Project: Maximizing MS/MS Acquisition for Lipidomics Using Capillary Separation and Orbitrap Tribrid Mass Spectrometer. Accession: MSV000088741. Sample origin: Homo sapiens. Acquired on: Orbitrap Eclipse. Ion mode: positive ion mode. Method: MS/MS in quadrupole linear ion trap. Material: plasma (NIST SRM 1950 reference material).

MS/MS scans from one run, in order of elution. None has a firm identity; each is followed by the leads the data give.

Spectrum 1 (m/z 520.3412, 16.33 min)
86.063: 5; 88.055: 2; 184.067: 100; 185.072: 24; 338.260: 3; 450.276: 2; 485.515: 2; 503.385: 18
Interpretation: Best ion formula, uncertain: C26H51NO7P+. This scan alone may not settle the call. Much of the strong signal is not assigned to this ion.

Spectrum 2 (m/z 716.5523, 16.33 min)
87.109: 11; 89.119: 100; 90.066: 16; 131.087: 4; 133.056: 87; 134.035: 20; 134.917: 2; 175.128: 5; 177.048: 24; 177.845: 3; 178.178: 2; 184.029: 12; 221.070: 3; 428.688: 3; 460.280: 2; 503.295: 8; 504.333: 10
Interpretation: Best ion formula, uncertain: C36H78NO12+. This scan alone may not settle the call. Much of the strong signal is not assigned to this ion.

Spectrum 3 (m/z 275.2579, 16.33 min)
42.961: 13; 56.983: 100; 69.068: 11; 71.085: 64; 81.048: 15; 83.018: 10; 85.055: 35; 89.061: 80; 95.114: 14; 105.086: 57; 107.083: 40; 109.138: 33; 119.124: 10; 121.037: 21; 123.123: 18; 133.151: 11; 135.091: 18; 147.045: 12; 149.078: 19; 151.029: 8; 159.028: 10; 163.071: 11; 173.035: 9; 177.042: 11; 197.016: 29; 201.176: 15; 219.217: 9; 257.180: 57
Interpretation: Composition C16H35O3+; not identified further. This scan alone may not settle the call. Much of the strong signal is not assigned to this ion.

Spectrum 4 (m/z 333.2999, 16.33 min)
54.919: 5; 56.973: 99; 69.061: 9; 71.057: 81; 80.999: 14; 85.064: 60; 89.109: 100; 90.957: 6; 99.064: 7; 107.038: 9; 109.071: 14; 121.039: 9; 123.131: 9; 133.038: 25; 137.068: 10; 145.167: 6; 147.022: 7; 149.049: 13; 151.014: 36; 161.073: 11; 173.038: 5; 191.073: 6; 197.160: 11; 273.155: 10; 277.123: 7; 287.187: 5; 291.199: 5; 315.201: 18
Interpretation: Composition C19H41O4+; not identified further. This scan alone may not settle the call. Much of the strong signal is not assigned to this ion.

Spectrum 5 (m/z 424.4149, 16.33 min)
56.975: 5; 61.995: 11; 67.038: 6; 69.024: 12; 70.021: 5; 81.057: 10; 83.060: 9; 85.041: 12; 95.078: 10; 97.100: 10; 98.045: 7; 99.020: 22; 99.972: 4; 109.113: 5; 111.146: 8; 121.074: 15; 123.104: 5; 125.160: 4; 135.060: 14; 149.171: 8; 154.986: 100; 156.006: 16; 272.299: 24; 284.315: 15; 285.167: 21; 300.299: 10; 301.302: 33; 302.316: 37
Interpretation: Composition C27H54NO2+; not identified further. This scan alone may not settle the call. Much of the strong signal is not assigned to this ion.

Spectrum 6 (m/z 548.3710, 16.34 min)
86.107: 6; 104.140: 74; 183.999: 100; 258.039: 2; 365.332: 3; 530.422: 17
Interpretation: Best ion formula, uncertain: C28H55NO7P+.

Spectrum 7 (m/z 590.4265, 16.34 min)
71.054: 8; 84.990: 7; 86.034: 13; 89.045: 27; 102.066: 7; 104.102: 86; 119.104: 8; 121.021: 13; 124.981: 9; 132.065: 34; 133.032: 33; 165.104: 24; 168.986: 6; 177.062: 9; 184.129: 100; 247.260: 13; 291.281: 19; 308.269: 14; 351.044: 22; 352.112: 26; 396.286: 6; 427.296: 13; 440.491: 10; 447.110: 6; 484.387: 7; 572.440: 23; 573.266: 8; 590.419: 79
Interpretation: Formula: undetermined. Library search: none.

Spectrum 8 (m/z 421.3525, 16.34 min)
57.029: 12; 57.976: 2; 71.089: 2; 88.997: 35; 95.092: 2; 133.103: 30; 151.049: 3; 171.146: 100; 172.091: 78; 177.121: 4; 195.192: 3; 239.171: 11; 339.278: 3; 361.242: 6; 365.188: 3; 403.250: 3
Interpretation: Composition C23H49O6+; not identified further. This scan alone may not settle the call. Much of the strong signal is not assigned to this ion.

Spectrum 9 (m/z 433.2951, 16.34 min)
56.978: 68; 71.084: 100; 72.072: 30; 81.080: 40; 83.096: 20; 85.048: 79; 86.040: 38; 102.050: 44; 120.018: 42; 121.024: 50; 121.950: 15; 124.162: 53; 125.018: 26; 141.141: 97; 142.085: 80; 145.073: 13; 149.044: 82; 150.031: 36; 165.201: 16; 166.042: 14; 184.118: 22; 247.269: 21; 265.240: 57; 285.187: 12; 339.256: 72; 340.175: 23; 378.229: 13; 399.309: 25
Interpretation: Composition C26H41O5+; not identified further. This scan alone may not settle the call. Much of the strong signal is not assigned to this ion.

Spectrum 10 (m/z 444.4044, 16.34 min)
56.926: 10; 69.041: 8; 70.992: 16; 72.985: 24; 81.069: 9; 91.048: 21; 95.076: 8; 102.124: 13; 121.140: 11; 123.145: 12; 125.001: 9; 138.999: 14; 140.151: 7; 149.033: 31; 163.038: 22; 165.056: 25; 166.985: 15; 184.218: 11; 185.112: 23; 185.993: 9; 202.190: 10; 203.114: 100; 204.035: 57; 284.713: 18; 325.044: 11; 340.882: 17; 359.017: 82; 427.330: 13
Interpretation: Best ion formula, uncertain: C26H54NO4+. Much of the strong signal is not assigned to this ion.

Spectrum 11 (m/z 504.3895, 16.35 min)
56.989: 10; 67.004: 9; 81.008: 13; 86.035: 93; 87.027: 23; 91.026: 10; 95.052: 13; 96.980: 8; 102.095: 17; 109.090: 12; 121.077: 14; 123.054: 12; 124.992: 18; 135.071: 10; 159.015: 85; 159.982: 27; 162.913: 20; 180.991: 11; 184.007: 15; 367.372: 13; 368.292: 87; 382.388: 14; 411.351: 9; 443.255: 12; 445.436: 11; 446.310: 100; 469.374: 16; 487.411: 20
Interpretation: Best ion formula, uncertain: C27H54NO7+. (p = 0.54).
Peak assignments: 446.310 C23H44NO7+ loss of C4H10; 159.015 C5H5NO5+•

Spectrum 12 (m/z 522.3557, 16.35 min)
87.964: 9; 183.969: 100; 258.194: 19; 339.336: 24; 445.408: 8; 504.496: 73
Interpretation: Composition C26H53NO7P+; not identified further. This scan alone may not settle the call. Much of the strong signal is not assigned to this ion.

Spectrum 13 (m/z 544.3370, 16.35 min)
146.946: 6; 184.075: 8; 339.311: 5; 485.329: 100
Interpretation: Composition C26H52NNaO7P+; not identified further. This scan alone may not settle the call.

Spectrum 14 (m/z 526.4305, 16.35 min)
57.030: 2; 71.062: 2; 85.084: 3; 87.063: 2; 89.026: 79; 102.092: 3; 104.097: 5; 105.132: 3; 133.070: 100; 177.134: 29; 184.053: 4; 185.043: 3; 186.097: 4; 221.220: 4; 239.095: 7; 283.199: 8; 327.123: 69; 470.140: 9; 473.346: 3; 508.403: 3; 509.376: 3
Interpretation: Best ion formula, uncertain: C27H60NO8+. This scan alone may not settle the call.

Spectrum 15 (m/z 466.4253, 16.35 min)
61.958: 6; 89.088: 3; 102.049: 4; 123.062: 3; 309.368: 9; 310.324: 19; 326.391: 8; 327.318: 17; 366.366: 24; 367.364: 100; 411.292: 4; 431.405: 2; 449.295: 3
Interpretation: Best ion formula, uncertain: C29H56NO3+. This scan alone may not settle the call. Much of the strong signal is not assigned to this ion.

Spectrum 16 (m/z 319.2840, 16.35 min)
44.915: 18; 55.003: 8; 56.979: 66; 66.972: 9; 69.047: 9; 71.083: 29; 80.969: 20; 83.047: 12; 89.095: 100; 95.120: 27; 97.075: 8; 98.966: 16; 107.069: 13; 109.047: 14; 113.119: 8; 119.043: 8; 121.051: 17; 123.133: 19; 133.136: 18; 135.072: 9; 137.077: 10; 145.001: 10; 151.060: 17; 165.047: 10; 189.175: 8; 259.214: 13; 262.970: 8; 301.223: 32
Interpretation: Composition C18H39O4+; not identified further. This scan alone may not settle the call. Much of the strong signal is not assigned to this ion.

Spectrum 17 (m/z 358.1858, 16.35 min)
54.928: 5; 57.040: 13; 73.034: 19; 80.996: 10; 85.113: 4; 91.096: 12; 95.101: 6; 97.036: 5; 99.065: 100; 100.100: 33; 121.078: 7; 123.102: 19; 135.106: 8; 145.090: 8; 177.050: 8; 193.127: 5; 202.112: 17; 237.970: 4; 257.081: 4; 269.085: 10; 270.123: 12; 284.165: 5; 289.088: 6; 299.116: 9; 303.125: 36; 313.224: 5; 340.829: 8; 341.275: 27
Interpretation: Best ion formula, uncertain: C17H28NO7+. This scan alone may not settle the call. Much of the strong signal is not assigned to this ion.

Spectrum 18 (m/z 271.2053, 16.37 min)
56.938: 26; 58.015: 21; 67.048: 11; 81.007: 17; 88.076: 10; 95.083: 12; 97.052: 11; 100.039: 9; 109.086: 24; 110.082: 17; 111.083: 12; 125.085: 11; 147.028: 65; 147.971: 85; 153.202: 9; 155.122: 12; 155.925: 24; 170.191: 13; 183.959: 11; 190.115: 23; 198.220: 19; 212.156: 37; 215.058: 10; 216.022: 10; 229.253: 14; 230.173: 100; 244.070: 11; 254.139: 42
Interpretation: Composition C19H27O+; not identified further. This scan alone may not settle the call. Much of the strong signal is not assigned to this ion.

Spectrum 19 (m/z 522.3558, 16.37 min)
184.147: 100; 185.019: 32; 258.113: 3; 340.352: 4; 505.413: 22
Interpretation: Composition C26H53NO7P+; not identified further. This scan alone may not settle the call.
